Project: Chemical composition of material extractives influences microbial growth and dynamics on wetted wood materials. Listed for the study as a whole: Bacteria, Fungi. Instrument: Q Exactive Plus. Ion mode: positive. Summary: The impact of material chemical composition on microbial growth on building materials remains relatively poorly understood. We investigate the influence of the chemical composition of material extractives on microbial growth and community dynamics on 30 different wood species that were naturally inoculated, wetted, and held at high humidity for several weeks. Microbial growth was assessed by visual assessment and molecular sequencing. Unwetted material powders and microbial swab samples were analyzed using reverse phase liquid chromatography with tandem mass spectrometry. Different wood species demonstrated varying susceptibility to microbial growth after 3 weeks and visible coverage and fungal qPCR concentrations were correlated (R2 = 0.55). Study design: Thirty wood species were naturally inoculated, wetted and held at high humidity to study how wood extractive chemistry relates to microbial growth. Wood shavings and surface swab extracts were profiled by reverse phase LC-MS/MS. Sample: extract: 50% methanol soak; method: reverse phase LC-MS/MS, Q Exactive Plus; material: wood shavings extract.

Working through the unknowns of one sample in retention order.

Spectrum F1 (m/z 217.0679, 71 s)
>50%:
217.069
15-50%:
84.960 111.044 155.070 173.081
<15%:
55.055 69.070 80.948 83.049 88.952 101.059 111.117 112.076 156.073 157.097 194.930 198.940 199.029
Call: The ion is C7H14NaO6+. This ion alone may not settle the call.

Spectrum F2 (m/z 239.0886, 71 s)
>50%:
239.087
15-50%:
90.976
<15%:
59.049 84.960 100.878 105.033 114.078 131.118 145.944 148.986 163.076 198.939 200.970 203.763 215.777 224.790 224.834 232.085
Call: The ion is C10H16NaO5+. This ion alone may not settle the call.

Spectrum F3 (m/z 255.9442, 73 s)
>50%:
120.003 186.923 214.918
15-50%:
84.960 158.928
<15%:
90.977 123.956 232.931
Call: Likely inorganic or metal-containing ion. Confidence 0.80.

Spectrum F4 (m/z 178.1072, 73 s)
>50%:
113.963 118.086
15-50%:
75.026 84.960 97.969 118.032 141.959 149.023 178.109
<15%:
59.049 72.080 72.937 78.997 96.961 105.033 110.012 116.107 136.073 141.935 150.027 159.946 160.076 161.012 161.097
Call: Tentative composition C7H16NO4+. This scan alone may not settle the call. Some main peaks are unassigned, so the spectrum may be mixed.

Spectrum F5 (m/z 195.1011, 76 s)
>50%:
81.033 [C5H5O+ (loss of C6H10O2)]
15-50%:
109.028 [C6H5O2+ (loss of C5H10O)] 131.002 163.075 [C10H11O2+ (loss of CH4O)]
<15%:
71.049 [C4H7O+ (loss of C7H8O2)] 84.959 85.028 [C4H5O2+ (loss of C7H10O)] 89.060 99.044 104.992 109.958 113.940 113.964 127.039 [C6H7O3+ (loss of C5H8)] 177.007 177.091 [C11H13O2+ (loss of H2O)] 177.164
Call: C11H15O3+; most likely C11H14O3 as [M+H]+. No structure assigned. Confidence 0.79.

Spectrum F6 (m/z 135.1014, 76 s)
>50%:
73.065 [C4H9O+ (piece *CCOCC)]
15-50%:
89.060 [C4H9O2+ (loss of C2H6O)]
<15%:
56.965 60.081 74.068 118.032
Call: Likely 2-(2-Ethoxyethoxy)ethanol, CCOCCOCCO (C6H14O3, [M+H]+). Class: Organooxygen compounds. Confidence 0.80.
Structure candidates for C6H14O3 [M+H]+, most likely first: 2-(2-Ethoxyethoxy)ethanol, CCOCCOCCO (0.80) | something else (0.20)

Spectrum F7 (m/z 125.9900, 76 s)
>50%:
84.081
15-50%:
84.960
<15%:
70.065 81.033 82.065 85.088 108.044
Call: Likely inorganic or metal-containing ion. This scan alone may not settle the call. Confidence 0.70.

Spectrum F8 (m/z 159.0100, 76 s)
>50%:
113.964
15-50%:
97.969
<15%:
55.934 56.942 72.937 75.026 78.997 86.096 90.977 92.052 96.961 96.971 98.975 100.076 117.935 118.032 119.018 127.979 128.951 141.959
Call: Likely inorganic or metal-containing ion. Confidence 0.80.

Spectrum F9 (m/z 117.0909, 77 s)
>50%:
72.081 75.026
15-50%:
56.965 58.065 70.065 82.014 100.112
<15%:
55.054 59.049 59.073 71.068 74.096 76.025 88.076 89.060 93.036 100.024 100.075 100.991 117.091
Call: Mass differences fit C2H4 to 89.060. Low-mass fragments fit 89.060 C4H9O2+, 88.076 C4H10NO+, 72.081 C4H10N+, 70.065 C4H8N+, 59.049 C3H7O+, 58.065 C3H8N+, 55.054 C4H7+. Commonly read as 70.065 (proline immonium), though other structures fit.

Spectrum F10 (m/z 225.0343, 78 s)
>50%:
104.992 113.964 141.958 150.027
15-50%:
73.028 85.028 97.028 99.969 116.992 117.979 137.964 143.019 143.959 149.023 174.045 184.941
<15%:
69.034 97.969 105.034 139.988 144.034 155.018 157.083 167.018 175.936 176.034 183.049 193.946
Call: Low-mass fragments fit 73.028 C3H5O2+.

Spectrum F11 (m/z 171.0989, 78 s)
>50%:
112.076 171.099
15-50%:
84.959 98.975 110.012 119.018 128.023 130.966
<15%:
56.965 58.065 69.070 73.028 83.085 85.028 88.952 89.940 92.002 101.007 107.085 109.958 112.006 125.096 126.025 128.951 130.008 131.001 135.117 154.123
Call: Not annotated.

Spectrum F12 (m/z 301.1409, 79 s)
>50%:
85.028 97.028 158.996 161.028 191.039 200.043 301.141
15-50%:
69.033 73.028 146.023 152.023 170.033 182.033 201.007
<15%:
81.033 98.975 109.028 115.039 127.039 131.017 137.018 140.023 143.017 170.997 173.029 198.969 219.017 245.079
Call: Probably not a sample metabolite as such: calcium adduct ion, CaC10H26N2O4Na+. Confidence 0.54.

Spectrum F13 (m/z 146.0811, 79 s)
>50%:
86.096 100.076 [C5H10NO+ (loss of CH2O2)] 146.081 [precursor]
15-50%:
110.009
<15%:
68.982 69.034 [C4H5O+ (loss of C2H7NO2)] 82.014 82.065 [C5H8N+ (loss of CH2O2 + H2O)] 84.044 [C4H6NO+ (loss of C2H6O2)] 85.028 [C4H5O2+ (loss of C2H7NO)] 86.060 [C4H8NO+ (loss of C2H4O2)] 87.044 [C4H7O2+ (loss of C2H5NO)] 87.100 96.961 104.009 105.954 111.009 122.019 124.015 128.019 128.071 128.951 130.050 [C5H8NO3+ (loss of CH4)]
Call: C6H12NO3+; most likely C6H11NO3 as [M+H]+. No structure assigned. Class: Carboxylic acids and derivatives. Confidence 0.89.

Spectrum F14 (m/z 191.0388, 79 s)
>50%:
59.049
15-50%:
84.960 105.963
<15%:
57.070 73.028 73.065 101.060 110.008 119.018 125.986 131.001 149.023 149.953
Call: Low-mass fragments fit 59.049 C3H7O+, 57.070 C4H9+.

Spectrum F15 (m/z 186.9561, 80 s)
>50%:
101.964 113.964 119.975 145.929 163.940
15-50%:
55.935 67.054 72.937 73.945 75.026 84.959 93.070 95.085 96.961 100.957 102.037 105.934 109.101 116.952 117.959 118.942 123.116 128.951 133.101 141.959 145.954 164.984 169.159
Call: Likely inorganic or metal-containing ion. Confidence 0.80.

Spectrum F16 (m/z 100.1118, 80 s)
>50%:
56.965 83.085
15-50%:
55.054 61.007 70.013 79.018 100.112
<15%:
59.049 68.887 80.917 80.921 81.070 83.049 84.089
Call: The ion is C6H14N+.

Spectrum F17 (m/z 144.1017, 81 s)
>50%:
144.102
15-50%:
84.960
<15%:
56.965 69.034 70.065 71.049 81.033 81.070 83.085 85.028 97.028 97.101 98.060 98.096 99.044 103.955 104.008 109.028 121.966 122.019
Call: The ion is C7H14NO2+.

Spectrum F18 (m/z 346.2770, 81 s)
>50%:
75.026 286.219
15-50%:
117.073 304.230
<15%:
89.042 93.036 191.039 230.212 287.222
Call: Mass differences fit C3H6 to 304.230. Ranked ion formulas (unconfirmed): C19H40NO2S+ (77% of fragment height).

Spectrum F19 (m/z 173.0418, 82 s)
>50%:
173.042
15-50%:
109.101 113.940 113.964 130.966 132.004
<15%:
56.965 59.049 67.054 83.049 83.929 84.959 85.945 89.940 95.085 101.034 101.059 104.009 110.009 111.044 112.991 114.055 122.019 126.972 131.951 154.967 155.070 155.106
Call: Low-mass fragments fit 59.049 C3H7O+.
